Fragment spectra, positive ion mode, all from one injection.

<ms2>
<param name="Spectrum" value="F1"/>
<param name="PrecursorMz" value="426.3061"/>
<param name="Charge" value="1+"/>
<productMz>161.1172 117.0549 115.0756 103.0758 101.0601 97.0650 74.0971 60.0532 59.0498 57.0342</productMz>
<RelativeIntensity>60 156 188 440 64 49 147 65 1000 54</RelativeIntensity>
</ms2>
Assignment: Ion C20H44NO8+, likely [M+NH4]+ of C20H40O8; structure open. Retention time: 5.9 min.
Peak formulas, by exact mass: 57.0342 C3H5O+; 59.0498 C3H7O+; 97.0650 C6H9O+; 101.0601 C5H9O2+; 103.0758 C5H11O2+; 115.0756 C6H11O2+; 117.0549 C5H9O3+; 161.1172 C8H17O3+

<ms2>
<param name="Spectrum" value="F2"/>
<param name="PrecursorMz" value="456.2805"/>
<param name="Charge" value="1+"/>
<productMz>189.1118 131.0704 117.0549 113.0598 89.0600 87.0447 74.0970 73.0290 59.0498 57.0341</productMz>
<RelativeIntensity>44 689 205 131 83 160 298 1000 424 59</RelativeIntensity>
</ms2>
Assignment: Ion formula probably C20H42NO10+. Likely class: Carboxylic acids and derivatives. Retention time: 5.9 min.
Peak formulas, by exact mass: 57.0341 C3H5O+; 59.0498 C3H7O+; 73.0290 C3H5O2+; 87.0447 C4H7O2+; 89.0600 C4H9O2+; 113.0598 C6H9O2+; 117.0549 C5H9O3+; 131.0704 C6H11O3+; 189.1118 C9H17O4+

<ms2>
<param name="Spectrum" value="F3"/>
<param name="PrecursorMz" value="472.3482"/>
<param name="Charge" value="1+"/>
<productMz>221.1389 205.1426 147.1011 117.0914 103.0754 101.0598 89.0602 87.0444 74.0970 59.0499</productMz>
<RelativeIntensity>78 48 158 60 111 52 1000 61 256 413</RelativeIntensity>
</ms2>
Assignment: Ion formula probably C22H50NO9+. Likely class: Organooxygen compounds. Retention time: 5.9 min.
Peak formulas, by exact mass: 59.0499 C3H7O+; 87.0444 C4H7O2+; 89.0602 C4H9O2+; 101.0598 C5H9O2+; 103.0754 C5H11O2+; 117.0914 C6H13O2+; 147.1011 C7H15O3+; 221.1389 C10H21O5+

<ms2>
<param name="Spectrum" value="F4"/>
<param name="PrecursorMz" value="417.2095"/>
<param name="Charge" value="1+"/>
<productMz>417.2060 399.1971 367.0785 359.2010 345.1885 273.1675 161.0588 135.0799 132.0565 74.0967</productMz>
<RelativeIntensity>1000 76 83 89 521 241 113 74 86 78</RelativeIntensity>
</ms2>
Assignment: Fragments with one fitting formula: 74.0967 C4H12N+. Retention time: 5.9 min.

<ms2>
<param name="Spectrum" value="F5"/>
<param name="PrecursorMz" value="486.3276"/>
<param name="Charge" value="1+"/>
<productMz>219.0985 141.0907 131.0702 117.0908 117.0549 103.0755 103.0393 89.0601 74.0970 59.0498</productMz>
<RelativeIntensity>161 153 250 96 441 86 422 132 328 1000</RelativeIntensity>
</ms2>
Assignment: Ion formula probably C22H48NO10+. Likely class: Carboxylic acids and derivatives. Retention time: 5.9 min.
Peak formulas, by exact mass: 59.0498 C3H7O+; 89.0601 C4H9O2+; 103.0393 C4H7O3+; 103.0755 C5H11O2+; 117.0549 C5H9O3+; 117.0908 C6H13O2+; 131.0702 C6H11O3+; 141.0907 C8H13O2+

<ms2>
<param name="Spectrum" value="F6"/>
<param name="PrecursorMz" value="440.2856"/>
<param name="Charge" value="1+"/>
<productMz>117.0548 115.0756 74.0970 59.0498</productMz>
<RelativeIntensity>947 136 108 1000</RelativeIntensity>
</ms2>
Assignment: Ion C20H42NO9+, likely [M+NH4]+ of C20H38O9; structure open. Retention time: 6.0 min.
Peak formulas, by exact mass: 59.0498 C3H7O+; 115.0756 C6H11O2+; 117.0548 C5H9O3+

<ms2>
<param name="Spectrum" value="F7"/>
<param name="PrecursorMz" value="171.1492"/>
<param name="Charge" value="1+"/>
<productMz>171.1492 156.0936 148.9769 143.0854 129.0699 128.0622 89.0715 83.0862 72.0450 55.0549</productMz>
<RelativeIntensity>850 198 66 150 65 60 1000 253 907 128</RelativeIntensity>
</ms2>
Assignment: [M+H]+ of C9H18N2O; best candidate, uncertain: 3-Cyclohexyl-1,1-dimethylurea, CN(C)C(=O)NC1CCCCC1. Retention time: 6.0 min.
Peak formulas, by exact mass: 55.0549 C4H7+; 72.0450 C3H6NO+ loss of C6H13N; 83.0862 C6H11+ loss of C3H8N2O; 89.0715 C3H9N2O+ loss of C6H10; 171.1492 precursor
Structure candidates for C9H18N2O [M+H]+, most likely first: 3-Cyclohexyl-1,1-dimethylurea, CN(C)C(=O)NC1CCCCC1 (0.54); other (0.46)

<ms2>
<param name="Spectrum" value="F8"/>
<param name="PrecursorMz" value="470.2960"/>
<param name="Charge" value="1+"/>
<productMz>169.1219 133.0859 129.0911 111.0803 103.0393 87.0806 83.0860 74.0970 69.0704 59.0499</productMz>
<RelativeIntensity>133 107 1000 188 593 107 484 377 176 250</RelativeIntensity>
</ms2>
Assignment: Ion formula probably C21H44NO10+. This spectrum alone may not be enough to confirm it. Retention time: 6.1 min.
Peak formulas, by exact mass: 59.0499 C3H7O+; 69.0704 C5H9+; 83.0860 C6H11+; 87.0806 C5H11O+; 103.0393 C4H7O3+; 111.0803 C7H11O+; 129.0911 C7H13O2+; 133.0859 C6H13O3+; 169.1219 C10H17O2+

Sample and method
Source given for the study: environmental samples
Acquired on: Q Exactive HF
Preparation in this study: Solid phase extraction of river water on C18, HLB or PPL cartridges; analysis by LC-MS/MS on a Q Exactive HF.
Material: river water dissolved organic matter
Extract: PPL solid phase extraction
Dataset: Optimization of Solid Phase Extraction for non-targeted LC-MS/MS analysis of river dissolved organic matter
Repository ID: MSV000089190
